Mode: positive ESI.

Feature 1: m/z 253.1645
87.044;4 | 89.060;76 (C4H9O2+) | 98.069;3 | 99.987;3 | 101.934;3 | 101.941;4 | 103.075;100 (C5H11O2+) | 133.086;37 (C6H13O3+) | 147.102;14 (C7H15O3+) | 165.113;4 (C7H17O4+ (loss of C4H8O2)) | 195.099;9 | 215.988;3 | 217.022;5 | 230.014;4 | 253.164;7 (precursor)
Assignment: Likely 2,5,8,11,14-Pentaoxahexadecan-16-ol, COCCOCCOCCOCCOCCO (C11H24O6, [M+H]+). Likely class: Organooxygen compounds. Retention time: 3.3 min.
Candidates for C11H24O6 [M+H]+, with the chance of each: 2,5,8,11,14-Pentaoxahexadecan-16-ol, COCCOCCOCCOCCOCCO 83%; not listed 17%

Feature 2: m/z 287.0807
79.054;3 | 81.070;8 (C6H9+) | 97.005;13 (CH6O3P+) | 99.080;7 (C6H11O+) | 111.021;4 | 135.021;8 (C4H8O3P+) | 177.068;100 (C7H14O3P+) | 179.001;4 | 197.012;29 (C5H11O4P2+ (loss of C4H10O2)) | 215.023;10 (C5H13O5P2+ (loss of C4H8O)) | 222.992;45 | 223.055;2 | 240.909;2 | 241.002;88 | 246.008;4 | 259.013;5 | 264.019;3 | 287.081;26 (precursor)
Assignment: Likely CCC1(COP(C)(=O)OC)COP(C)(=O)OC1 (C9H20O6P2, [M+H]+). Likely class: Organooxygen compounds. This scan alone may not settle the call. Retention time: 3.3 min.
Candidates for C9H20O6P2 [M+H]+, with the chance of each: CCC1(COP(C)(=O)OC)COP(C)(=O)OC1 73%; not listed 27%

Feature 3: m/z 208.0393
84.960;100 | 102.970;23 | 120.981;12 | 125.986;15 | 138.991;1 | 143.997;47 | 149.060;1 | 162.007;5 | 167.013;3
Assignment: Reads as calcium adduct ion (CaC7H10N3O2+). Retention time: 3.3 min.

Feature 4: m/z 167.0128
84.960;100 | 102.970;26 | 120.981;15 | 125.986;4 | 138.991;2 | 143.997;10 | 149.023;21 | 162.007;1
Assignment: Likely inorganic or metal-containing ion. Retention time: 3.3 min.

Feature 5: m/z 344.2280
87.044;3 | 89.060;100 (C4H9O2+) | 107.070;2 | 131.070;1 | 133.086;73 (C6H13O3+) | 177.112;18 (C8H17O4+) | 195.123;1 | 221.139;2 | 239.149;3 | 283.175;3 | 327.202;43 (C14H31O8+ (loss of NH3))
Assignment: [M+NH4]+ of C14H30O8; best candidate, uncertain: heptaethylene glycol, OCCOCCOCCOCCOCCOCCOCCO. Likely class: Organooxygen compounds. Retention time: 3.3 min.
Candidates for C14H30O8 [M+NH4]+, with the chance of each: heptaethylene glycol, OCCOCCOCCOCCOCCOCCOCCO 56%; not listed 44%

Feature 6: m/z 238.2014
87.044;3 | 99.080;3 | 110.121;1 | 117.091;100 (C6H13O2+) | 135.101;4 | 163.039;2 | 175.134;10 (C9H19O3+ (loss of C2H9NO)) | 193.144;96 (C9H21O4+ (loss of C2H7N)) | 238.201;10 (precursor)
Assignment: Best ion formula, uncertain: C11H28NO4+. Likely class: Organooxygen compounds. Retention time: 3.4 min.
Candidates for C11H24O4 [M+NH4]+, with the chance of each: 1-[1-(1-ethoxypropan-2-yloxy)propan-2-yloxy]propan-2-ol, CCOCC(C)OCC(C)OCC(C)O 13%; 3-[3-(3-ethoxypropoxy)propoxy]propan-1-ol, CCOCCCOCCCOCCCO 5%; not listed 82%

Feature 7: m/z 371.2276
87.044;4 | 89.060;100 (C4H9O2+) | 91.868;1 | 107.070;2 | 133.086;55 (C6H13O3+) | 177.112;12 (C8H17O4+) | 182.154;1 | 209.166;1 | 210.149;9 | 221.139;1 | 227.174;2 | 239.150;2 | 244.204;2 | 283.176;2 | 327.203;2 | 337.212;3 | 354.240;3 | 371.227;4 (precursor)
Assignment: [M+H]+ of C16H34O9; best candidate, uncertain: Octaethylene glycol, OCCOCCOCCOCCOCCOCCOCCOCCO. Likely class: Organooxygen compounds. Retention time: 3.4 min.
Candidates for C16H34O9 [M+H]+, with the chance of each: Octaethylene glycol, OCCOCCOCCOCCOCCOCCOCCOCCO 69%; not listed 31%

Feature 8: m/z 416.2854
87.044;8 (C4H7O2+) | 89.060;100 (C4H9O2+) | 99.044;2 | 103.039;7 (C4H7O3+) | 130.159;5 | 131.070;3 | 133.086;95 (C6H13O3+) | 161.045;3 | 177.112;31 (C8H17O4+) | 210.149;7 (C12H20NO2+) | 221.138;4 (C10H21O5+) | 239.149;5 (C10H23O6+) | 283.174;7 (C12H27O7+) | 327.202;5 (C14H31O8+ (loss of C4H11NO)) | 337.213;3 | 354.240;3 | 371.228;61 (C16H35O9+ (loss of C2H7N)) | 416.286;15 (precursor)
Assignment: Likely formula C18H38O9 ([M+NH4]+, ion C18H42NO9+). Likely class: Organooxygen compounds. Retention time: 3.4 min.
Candidates for C18H38O9 [M+NH4]+, with the chance of each: 3,6,9,12,15,18,21,24-octaoxahexacosan-1-ol, CCOCCOCCOCCOCCOCCOCCOCCOCCO 41%; not listed 59%

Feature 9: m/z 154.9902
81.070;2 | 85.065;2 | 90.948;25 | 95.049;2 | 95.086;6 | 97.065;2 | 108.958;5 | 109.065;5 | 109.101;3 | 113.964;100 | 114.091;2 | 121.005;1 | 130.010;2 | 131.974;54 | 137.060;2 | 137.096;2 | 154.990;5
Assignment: Reads as iron adduct ion (FeC4H7N2O+). Retention time: 3.4 min.

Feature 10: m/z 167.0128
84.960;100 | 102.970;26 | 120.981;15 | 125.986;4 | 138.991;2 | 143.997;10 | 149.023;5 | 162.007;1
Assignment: Likely inorganic or metal-containing ion. Retention time: 3.4 min.

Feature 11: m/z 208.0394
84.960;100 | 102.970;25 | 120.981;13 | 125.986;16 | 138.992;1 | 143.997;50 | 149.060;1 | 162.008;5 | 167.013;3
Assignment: Reads as calcium adduct ion (CaC7H10N3O2+). Retention time: 3.4 min.

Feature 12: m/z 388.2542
87.044;4 (C4H7O2+) | 89.060;100 (C4H9O2+) | 107.070;1 | 131.070;2 | 133.086;71 (C6H13O3+) | 177.112;21 (C8H17O4+) | 221.139;3 | 239.149;2 | 283.175;3 | 327.202;3 | 371.228;28 (C16H35O9+ (loss of NH3))
Assignment: [M+NH4]+ of C16H34O9; best candidate, uncertain: Octaethylene glycol, OCCOCCOCCOCCOCCOCCOCCOCCO. Likely class: Organooxygen compounds. Retention time: 3.4 min.
Candidates for C16H34O9 [M+NH4]+, with the chance of each: Octaethylene glycol, OCCOCCOCCOCCOCCOCCOCCOCCO 60%; not listed 40%

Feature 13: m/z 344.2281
87.044;3 | 89.060;100 (C4H9O2+) | 107.071;3 | 133.086;75 (C6H13O3+) | 137.181;2 | 177.112;17 (C8H17O4+) | 221.139;3 | 239.149;4 (C10H23O6+) | 283.175;5 (C12H27O7+ (loss of C2H7NO)) | 327.202;39 (C14H31O8+ (loss of NH3))
Assignment: [M+NH4]+ of C14H30O8; best candidate, uncertain: heptaethylene glycol, OCCOCCOCCOCCOCCOCCOCCO. Likely class: Organooxygen compounds. Retention time: 3.4 min.
Candidates for C14H30O8 [M+NH4]+, with the chance of each: heptaethylene glycol, OCCOCCOCCOCCOCCOCCOCCO 56%; not listed 44%

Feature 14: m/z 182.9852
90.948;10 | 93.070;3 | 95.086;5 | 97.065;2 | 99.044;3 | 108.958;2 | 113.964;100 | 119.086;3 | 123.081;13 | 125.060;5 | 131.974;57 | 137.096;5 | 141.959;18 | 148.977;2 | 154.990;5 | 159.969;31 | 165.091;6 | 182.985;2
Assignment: Likely inorganic or metal-containing ion. This scan alone may not settle the call. Retention time: 3.5 min.

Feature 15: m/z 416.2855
87.044;4 (C4H7O2+) | 89.060;100 (C4H9O2+) | 103.039;6 (C4H7O3+) | 107.070;2 | 131.070;2 | 133.086;86 (C6H13O3+) | 161.043;1 | 175.096;1 | 177.112;33 (C8H17O4+) | 195.123;2 | 210.149;2 | 221.139;6 (C10H21O5+) | 239.149;3 | 283.175;6 (C12H27O7+) | 327.203;5 (C14H31O8+ (loss of C4H11NO)) | 371.228;56 (C16H35O9+ (loss of C2H7N)) | 416.286;13 (precursor)
Assignment: Likely formula C18H38O9 ([M+NH4]+, ion C18H42NO9+). Likely class: Organooxygen compounds. Retention time: 3.5 min.
Candidates for C18H38O9 [M+NH4]+, with the chance of each: 3,6,9,12,15,18,21,24-octaoxahexacosan-1-ol, CCOCCOCCOCCOCCOCCOCCOCCOCCO 41%; not listed 59%

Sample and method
MS platform: Q Exactive
Run details: run type: blank
Project: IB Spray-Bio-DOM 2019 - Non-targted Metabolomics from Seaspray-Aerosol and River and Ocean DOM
